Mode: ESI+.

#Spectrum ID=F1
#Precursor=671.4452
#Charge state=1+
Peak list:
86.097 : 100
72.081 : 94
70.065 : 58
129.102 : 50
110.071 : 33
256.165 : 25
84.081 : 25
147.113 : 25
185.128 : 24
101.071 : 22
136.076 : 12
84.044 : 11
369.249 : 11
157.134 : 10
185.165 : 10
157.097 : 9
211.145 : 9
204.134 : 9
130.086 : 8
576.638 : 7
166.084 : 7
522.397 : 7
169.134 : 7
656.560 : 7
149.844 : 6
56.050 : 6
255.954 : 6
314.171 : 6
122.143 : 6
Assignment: By mass alone: 86.097 C5H12N+, 72.081 C4H10N+, 70.065 C4H8N+. Often a marker: 86.097 (leucine or isoleucine immonium), 70.065 (proline immonium); isomers are possible. Formula: undetermined. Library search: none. Observed at 2.4 min.

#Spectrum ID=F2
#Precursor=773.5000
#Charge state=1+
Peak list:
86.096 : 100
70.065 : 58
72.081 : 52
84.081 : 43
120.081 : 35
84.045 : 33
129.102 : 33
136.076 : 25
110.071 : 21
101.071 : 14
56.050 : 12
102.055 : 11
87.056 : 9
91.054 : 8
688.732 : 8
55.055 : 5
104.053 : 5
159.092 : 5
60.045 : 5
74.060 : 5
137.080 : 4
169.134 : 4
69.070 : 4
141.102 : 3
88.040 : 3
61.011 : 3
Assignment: By mass alone: 86.096 C5H12N+, 72.081 C4H10N+, 70.065 C4H8N+. Often a marker: 86.096 (leucine or isoleucine immonium), 70.065 (proline immonium); isomers are possible. Formula: undetermined. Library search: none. Observed at 4.8 min.

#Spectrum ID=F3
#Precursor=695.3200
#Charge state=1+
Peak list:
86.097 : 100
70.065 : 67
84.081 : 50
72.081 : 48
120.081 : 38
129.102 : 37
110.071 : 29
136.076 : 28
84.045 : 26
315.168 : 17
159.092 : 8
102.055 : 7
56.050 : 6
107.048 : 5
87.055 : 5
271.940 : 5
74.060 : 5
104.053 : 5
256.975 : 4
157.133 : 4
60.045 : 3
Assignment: By mass alone: 86.097 C5H12N+, 84.081 C5H10N+, 70.065 C4H8N+. Often a marker: 86.097 (leucine or isoleucine immonium), 84.081 (lysine or pipecolate immonium), 70.065 (proline immonium); isomers are possible. Formula: undetermined. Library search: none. Observed at 4.3 min.

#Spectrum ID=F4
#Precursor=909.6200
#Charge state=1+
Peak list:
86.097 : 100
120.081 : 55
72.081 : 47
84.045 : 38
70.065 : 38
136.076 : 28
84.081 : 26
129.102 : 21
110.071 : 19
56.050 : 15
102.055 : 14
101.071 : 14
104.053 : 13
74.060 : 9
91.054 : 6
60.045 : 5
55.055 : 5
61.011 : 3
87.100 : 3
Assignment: By mass alone: 120.081 C8H10N+, 86.097 C5H12N+, 72.081 C4H10N+. Often a marker: 120.081 (phenylalanine immonium), 86.097 (leucine or isoleucine immonium); isomers are possible. Formula: undetermined. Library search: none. Observed at 5.2 min.

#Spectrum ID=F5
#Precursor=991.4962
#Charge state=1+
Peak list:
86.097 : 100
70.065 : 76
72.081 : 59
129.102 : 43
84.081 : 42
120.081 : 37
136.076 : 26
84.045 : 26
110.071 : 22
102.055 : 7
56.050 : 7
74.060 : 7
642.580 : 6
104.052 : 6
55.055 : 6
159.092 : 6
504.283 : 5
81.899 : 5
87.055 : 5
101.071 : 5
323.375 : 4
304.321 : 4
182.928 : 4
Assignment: By mass alone: 86.097 C5H12N+, 72.081 C4H10N+, 70.065 C4H8N+. Often a marker: 86.097 (leucine or isoleucine immonium), 70.065 (proline immonium); isomers are possible. Formula: undetermined. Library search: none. Observed at 4.3 min.

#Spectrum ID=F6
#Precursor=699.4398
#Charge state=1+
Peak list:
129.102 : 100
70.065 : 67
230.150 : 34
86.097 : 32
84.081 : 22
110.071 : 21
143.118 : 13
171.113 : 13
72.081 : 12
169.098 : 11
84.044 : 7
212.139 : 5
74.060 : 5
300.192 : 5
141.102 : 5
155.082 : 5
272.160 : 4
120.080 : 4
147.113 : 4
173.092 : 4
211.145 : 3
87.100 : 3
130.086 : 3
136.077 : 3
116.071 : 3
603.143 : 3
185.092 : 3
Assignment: By mass alone: 86.097 C5H12N+, 84.081 C5H10N+, 70.065 C4H8N+. Often a marker: 86.097 (leucine or isoleucine immonium), 84.081 (lysine or pipecolate immonium), 70.065 (proline immonium); isomers are possible. Formula: undetermined. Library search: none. Observed at 2.5 min.

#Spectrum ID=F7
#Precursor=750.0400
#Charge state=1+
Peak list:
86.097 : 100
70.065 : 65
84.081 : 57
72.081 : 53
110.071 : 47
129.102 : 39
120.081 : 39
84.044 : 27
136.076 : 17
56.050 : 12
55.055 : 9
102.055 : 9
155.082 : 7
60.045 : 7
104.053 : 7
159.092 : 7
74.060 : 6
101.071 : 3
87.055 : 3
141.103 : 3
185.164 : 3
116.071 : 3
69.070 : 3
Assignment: By mass alone: 86.097 C5H12N+, 84.081 C5H10N+, 70.065 C4H8N+. Often a marker: 86.097 (leucine or isoleucine immonium), 84.081 (lysine or pipecolate immonium), 70.065 (proline immonium); isomers are possible. Formula: undetermined. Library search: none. Observed at 4.6 min.

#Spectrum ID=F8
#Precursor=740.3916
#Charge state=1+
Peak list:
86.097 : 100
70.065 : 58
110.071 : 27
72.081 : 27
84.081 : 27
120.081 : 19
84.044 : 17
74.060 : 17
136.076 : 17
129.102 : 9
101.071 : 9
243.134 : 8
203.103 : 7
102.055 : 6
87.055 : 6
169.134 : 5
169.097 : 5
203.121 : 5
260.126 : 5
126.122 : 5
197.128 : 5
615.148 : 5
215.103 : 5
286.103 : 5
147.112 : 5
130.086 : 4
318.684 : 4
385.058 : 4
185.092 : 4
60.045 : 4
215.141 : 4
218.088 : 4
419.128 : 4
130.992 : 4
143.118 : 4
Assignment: By mass alone: 110.071 C5H8N3+, 86.097 C5H12N+, 70.065 C4H8N+. Often a marker: 110.071 (histidine immonium), 86.097 (leucine or isoleucine immonium), 70.065 (proline immonium); isomers are possible. Formula: undetermined. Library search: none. Observed at 2.9 min.

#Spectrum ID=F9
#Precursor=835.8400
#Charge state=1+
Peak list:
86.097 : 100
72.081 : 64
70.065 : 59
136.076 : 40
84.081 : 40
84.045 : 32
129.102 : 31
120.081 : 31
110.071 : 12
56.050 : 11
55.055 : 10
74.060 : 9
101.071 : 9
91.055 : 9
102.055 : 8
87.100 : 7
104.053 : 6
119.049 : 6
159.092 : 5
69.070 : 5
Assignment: By mass alone: 86.097 C5H12N+, 72.081 C4H10N+, 70.065 C4H8N+. Often a marker: 86.097 (leucine or isoleucine immonium), 70.065 (proline immonium); isomers are possible. Formula: undetermined. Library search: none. Observed at 4.9 min.

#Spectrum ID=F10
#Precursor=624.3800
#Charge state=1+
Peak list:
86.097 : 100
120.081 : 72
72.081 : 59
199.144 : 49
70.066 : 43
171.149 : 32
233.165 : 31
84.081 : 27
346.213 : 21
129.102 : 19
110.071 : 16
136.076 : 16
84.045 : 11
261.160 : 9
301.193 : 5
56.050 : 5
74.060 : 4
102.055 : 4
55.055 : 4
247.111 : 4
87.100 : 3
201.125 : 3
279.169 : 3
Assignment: By mass alone: 120.081 C8H10N+, 86.097 C5H12N+, 72.081 C4H10N+. Often a marker: 120.081 (phenylalanine immonium), 86.097 (leucine or isoleucine immonium); isomers are possible. Formula: undetermined. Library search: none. Observed at 4.0 min.

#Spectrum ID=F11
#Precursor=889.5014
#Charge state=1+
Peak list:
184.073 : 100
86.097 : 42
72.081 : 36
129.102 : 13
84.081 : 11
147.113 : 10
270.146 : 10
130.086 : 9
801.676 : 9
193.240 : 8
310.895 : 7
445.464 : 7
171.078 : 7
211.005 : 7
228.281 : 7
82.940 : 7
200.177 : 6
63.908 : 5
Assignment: By mass alone: 86.097 C5H12N+, 84.081 C5H10N+, 72.081 C4H10N+. Formula: undetermined. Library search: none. Observed at 2.3 min.

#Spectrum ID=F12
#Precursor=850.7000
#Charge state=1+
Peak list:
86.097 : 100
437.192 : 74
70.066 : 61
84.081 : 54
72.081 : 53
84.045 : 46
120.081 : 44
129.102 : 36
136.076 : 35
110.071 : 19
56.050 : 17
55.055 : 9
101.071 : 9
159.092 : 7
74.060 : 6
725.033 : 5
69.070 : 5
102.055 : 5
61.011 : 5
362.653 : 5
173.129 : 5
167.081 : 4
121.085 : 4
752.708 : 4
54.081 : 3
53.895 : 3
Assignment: By mass alone: 86.097 C5H12N+, 84.081 C5H10N+, 70.066 C4H8N+. Often a marker: 86.097 (leucine or isoleucine immonium), 84.081 (lysine or pipecolate immonium), 70.066 (proline immonium); isomers are possible. Formula: undetermined. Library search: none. Observed at 5.4 min.

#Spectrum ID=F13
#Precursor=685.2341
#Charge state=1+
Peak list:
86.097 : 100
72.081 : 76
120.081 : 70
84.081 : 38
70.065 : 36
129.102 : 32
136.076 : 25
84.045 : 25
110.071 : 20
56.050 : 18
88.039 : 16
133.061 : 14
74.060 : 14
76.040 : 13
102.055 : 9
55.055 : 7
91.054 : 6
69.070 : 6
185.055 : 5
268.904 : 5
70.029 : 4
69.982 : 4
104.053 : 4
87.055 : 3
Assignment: By mass alone: 120.081 C8H10N+, 86.097 C5H12N+, 72.081 C4H10N+. Often a marker: 120.081 (phenylalanine immonium), 86.097 (leucine or isoleucine immonium); isomers are possible. Formula: undetermined. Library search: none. Observed at 5.2 min.

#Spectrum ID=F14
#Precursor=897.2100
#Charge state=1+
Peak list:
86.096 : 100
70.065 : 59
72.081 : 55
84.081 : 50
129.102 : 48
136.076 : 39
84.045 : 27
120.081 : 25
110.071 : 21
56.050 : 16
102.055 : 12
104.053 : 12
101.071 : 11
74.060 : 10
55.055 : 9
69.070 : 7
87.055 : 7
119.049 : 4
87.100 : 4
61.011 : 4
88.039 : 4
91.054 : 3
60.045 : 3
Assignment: By mass alone: 86.096 C5H12N+, 72.081 C4H10N+, 70.065 C4H8N+. Often a marker: 86.096 (leucine or isoleucine immonium), 70.065 (proline immonium); isomers are possible. Formula: undetermined. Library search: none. Observed at 4.6 min.

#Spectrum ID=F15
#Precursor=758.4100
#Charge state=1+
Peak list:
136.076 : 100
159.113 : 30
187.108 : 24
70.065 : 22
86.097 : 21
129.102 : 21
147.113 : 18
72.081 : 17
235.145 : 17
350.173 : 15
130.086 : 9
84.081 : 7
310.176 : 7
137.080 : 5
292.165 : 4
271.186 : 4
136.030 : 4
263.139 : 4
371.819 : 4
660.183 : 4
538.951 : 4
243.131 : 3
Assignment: By mass alone: 159.113 C7H15N2O2+, 136.076 C8H10NO+, 70.065 C4H8N+. Often a marker: 136.076 (tyrosine immonium), 70.065 (proline immonium); isomers are possible. Formula: undetermined. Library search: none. Observed at 2.2 min.

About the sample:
Organism: Mus musculus
MS platform: Q Exactive
Run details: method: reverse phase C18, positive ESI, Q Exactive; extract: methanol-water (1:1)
Title: ABX 3D Mouse Plates 1-16
Tags: 3DMouse
